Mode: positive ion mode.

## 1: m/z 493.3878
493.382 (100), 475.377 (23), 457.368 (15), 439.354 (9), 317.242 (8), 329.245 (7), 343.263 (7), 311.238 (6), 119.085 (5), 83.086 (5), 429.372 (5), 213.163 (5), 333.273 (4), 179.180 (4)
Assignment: Neutral losses: H2O to 475.377, CH2O2 + H2O to 429.372. Small ions: 119.085 C9H11+.

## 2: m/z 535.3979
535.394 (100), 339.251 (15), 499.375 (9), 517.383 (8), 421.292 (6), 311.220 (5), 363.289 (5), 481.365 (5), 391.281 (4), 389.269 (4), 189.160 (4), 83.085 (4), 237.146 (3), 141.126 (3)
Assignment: Neutral losses: 2 H2O to 499.375, 3 H2O to 481.365. Small ions: 83.085 C6H11+.

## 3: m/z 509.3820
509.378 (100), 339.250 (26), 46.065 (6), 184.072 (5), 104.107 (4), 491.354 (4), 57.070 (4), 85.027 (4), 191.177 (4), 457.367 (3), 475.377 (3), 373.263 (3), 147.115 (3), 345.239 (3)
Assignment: Small ions: 104.107 C5H14NO+, 57.070 C4H9+, 46.065 C2H8N+.

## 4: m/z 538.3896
538.385 (100, precursor), 104.107 (84, C5H14NO+), 184.072 (71, C5H15NO4P+), 520.377 (12, C27H55NO6P+ loss of H2O), 86.096 (7, C5H12N+), 258.110 (4, C8H21NO6P+), 185.074 (2), 502.396 (2), 74.095 (2)
Assignment: A weak lead: LPC 19:0, C27H56NO7P, [M+H]+.

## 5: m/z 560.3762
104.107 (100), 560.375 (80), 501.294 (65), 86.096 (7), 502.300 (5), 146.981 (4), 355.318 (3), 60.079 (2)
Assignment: Small ions: 104.107 C5H14NO+, 86.096 C5H12N+.

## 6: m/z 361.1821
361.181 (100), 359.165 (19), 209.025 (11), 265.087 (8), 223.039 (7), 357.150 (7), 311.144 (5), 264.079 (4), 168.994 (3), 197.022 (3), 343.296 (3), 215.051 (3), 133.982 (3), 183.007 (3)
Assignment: No annotation.

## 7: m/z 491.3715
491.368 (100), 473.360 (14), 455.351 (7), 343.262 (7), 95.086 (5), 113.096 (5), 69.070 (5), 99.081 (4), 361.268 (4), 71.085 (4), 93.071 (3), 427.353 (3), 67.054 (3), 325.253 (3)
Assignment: Neutral losses: H2O to 473.360, 2 H2O to 455.351. Small ions: 113.096 C7H13O+, 95.086 C7H11+, 71.085 C5H11+, 69.070 C5H9+, 67.054 C5H7+.

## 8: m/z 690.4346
184.072 (100, C5H15NO4P+), 690.432 (82, precursor), 631.355 (5)
Assignment: A weak lead: PS 29:2, C35H64NO10P, [M+H]+.

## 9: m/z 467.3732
413.340 (100, C28H45O2+ loss of 3 H2O), 431.349 (61, C28H47O3+ loss of 2 H2O), 403.357 (52, C27H47O2+ loss of CH2O2 + H2O), 331.262 (46), 81.070 (43, C6H9+), 449.361 (41, C28H49O4+ loss of H2O), 279.231 (40, C18H31O2+), 295.318 (37), 97.101 (37, C7H13+), 389.339 (35), 95.086 (34, C7H11+), 44.050 (30), 69.070 (30, C5H9+), 123.116 (29, C9H15+)
Assignment: Ion C28H51O5+, likely [M+H]+ of C28H50O5; structure open.

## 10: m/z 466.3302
294.314 (100, C20H40N+), 44.050 (71, C2H6N+), 466.328 (56, precursor), 312.325 (41, C20H42NO+), 448.316 (32, C23H47NO5P+ loss of H2O), 392.291 (10, C20H43NO4P+ loss of C3H6O2), 97.101 (10, C7H13+), 431.348 (8), 155.009 (6), 295.317 (6), 449.356 (6), 95.086 (5, C7H11+), 331.260 (5), 313.326 (5)
Assignment: Probably LPE O-18:1, C23H48NO6P, as [M+H]+.

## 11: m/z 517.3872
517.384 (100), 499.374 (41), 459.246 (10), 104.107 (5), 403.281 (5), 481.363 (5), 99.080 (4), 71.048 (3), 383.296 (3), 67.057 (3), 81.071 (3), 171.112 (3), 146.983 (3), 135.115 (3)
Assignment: Small ions: 171.112 C8H15N2O2+, 104.107 C5H14NO+, 99.080 C6H11O+.

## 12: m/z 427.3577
165.090 (100, C10H13O2+), 69.070 (22, C5H9+), 427.354 (15, precursor), 57.070 (15, C4H9+), 205.121 (14), 83.086 (13, C6H11+), 203.105 (9, C13H15O2+), 97.101 (8, C7H13+), 149.096 (8, C10H13O+), 177.089 (8), 191.106 (7, C12H15O2+), 71.086 (6, C5H11+), 95.086 (5, C7H11+), 175.111 (5, C12H15O+)
Assignment: Ion C29H47O2+, likely [M+H]+ of C29H46O2; structure open. Likely class: Prenol lipids.
Chance of each structure for C29H46O2 [M+H]+: CC(C)=CCCC(C)=CCCC(C)CCCC1(C)CCc2c(C)c(O)c(C)c(C)c2O1: 49%; none of these: 51%

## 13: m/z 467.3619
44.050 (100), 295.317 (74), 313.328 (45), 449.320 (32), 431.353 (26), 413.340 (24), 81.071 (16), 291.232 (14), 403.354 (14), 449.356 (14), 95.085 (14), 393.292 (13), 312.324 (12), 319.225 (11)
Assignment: Small ions: 95.085 C7H11+.

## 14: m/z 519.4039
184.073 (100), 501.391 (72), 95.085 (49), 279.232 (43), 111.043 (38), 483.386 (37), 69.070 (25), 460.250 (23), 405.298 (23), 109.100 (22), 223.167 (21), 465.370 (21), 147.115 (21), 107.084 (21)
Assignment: Neutral losses: H2O to 501.391, 3 H2O to 465.370. Small ions: 109.100 C8H13+, 95.085 C7H11+, 69.070 C5H9+.

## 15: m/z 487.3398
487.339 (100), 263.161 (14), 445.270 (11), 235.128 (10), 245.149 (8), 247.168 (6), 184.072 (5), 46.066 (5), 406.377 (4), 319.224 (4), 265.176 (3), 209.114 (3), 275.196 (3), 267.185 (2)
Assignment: Small ions: 46.066 C2H8N+.

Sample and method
Organism: Homo sapiens
MS platform: 6545 Q-TOF LC/MS
Study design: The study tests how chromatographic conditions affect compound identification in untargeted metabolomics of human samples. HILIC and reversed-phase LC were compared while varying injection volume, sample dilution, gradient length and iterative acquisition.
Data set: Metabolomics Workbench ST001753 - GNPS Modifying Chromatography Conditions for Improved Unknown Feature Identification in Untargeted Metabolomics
Keywords: GNPS
